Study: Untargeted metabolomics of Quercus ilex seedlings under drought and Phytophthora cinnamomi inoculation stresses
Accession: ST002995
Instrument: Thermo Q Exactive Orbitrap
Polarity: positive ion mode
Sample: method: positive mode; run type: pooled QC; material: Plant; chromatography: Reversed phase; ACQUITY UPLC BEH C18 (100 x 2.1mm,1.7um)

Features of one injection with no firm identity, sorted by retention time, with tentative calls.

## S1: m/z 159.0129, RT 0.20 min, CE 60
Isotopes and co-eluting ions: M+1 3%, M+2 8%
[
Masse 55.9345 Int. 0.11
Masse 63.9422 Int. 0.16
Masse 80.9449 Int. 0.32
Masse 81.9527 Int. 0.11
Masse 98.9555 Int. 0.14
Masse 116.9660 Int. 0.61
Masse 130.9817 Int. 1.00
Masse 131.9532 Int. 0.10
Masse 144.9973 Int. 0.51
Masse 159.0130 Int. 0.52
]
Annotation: Likely inorganic or metal-containing ion. (p = 0.80)

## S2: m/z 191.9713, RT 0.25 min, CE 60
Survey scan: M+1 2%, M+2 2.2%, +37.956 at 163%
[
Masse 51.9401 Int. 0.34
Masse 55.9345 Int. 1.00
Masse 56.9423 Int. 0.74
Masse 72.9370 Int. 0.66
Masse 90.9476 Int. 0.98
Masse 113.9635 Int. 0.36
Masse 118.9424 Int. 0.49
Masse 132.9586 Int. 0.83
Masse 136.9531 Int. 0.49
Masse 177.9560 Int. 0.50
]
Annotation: Likely inorganic or metal-containing ion. (p = 0.80)

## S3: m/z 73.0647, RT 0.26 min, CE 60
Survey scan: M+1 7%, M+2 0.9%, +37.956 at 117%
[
Masse 53.0387 Int. 0.05
Masse 55.0543 Int. 1.00 "C4H7+ loss of H2O"
Masse 58.0414 Int. 0.11
Masse 73.0647 Int. 0.71 "C4H9O+ precursor"
]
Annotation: Ion C4H9O+, likely [M+H]+ of C4H8O; structure open. Likely class: Organooxygen compounds. (p = 0.95).
Ranked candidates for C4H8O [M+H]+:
- Butanone, CCC(C)=O, p=0.30
- 2-methylpropanal, CC(C)C=O, p=0.11
- something else, p=0.59

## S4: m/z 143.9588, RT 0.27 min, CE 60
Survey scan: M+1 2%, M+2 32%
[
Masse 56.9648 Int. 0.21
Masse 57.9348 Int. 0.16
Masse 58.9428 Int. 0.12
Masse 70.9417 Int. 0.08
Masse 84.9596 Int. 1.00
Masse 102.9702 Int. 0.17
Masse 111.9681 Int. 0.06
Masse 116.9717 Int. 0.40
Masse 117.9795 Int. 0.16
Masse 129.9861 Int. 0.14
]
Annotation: Likely inorganic or metal-containing ion. (p = 0.80)

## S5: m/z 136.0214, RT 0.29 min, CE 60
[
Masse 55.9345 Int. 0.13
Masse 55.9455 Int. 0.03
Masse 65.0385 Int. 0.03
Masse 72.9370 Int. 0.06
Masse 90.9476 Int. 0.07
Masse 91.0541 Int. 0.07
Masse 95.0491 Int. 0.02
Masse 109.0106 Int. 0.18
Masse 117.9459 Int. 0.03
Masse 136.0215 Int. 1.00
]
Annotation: Ion formula C7H6NS+; adduct and structure open. The spectrum may be mixed.

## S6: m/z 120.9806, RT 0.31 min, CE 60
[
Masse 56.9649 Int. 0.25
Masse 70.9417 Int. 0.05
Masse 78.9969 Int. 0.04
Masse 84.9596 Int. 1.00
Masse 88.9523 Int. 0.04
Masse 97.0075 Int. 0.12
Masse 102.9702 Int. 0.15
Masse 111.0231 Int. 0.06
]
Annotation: Probably not a sample metabolite as such: calcium adduct ion, CaCH5O4+. (p = 0.56) The spectrum may be mixed.

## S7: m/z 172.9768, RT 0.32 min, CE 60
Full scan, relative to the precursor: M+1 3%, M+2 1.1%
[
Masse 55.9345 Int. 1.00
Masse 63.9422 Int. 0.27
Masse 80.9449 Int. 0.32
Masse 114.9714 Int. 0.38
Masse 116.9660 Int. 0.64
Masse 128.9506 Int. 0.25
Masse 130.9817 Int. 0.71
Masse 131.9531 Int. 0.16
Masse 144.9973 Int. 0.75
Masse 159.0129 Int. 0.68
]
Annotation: Likely inorganic or metal-containing ion. (p = 0.80)

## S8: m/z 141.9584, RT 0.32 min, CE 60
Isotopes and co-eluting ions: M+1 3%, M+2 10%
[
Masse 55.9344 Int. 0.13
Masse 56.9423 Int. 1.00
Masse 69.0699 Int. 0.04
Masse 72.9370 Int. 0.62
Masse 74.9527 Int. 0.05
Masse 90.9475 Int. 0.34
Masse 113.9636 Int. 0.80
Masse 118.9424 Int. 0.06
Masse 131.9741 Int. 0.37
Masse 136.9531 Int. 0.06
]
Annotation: Likely inorganic or metal-containing ion. (p = 0.80)

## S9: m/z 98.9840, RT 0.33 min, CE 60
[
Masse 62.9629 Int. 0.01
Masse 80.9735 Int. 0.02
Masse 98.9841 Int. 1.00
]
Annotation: Likely inorganic or metal-containing ion. A better scan would help confirm this. (p = 0.78)

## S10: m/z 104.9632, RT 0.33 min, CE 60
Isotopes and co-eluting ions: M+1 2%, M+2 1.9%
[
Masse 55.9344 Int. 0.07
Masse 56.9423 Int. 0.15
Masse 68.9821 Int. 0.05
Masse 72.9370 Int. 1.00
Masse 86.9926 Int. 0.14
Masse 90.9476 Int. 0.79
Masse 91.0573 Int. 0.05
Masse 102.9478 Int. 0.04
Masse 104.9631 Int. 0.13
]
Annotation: Likely inorganic or metal-containing ion. (p = 0.80)

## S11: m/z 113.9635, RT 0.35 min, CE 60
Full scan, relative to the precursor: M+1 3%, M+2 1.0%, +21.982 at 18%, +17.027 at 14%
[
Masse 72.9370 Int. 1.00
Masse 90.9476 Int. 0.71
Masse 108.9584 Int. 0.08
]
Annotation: Probably not a sample metabolite as such: iron adduct ion, FeC2H4NO+. (p = 0.97)

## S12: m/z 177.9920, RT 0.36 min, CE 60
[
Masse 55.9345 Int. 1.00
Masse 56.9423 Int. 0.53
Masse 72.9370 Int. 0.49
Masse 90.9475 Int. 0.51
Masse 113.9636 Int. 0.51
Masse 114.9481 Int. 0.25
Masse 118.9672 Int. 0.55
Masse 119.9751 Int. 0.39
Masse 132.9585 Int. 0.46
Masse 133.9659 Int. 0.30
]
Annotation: Likely inorganic or metal-containing ion. (p = 0.80) The spectrum may be mixed.

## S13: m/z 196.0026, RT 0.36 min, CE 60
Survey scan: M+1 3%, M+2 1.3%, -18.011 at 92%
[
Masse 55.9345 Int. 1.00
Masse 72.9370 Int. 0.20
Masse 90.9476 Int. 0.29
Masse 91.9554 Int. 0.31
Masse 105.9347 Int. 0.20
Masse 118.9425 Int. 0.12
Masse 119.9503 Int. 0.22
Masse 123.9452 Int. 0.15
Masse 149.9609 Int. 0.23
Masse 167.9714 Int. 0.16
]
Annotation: Likely inorganic or metal-containing ion. (p = 0.80)

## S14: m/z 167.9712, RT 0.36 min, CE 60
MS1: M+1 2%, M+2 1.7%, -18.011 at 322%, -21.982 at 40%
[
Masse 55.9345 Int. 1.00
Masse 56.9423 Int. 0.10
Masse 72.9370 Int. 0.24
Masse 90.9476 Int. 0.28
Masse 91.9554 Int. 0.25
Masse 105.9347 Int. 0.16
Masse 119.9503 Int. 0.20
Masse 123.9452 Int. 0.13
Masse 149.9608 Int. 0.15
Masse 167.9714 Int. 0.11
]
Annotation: Likely inorganic or metal-containing ion. (p = 0.80)

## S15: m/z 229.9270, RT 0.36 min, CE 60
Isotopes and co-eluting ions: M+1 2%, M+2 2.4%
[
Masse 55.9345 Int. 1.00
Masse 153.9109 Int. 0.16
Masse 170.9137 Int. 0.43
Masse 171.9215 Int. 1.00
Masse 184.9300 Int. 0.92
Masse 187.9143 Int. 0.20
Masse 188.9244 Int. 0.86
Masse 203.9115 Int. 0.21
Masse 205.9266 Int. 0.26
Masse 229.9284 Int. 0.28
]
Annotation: Likely inorganic or metal-containing ion. (p = 0.80)
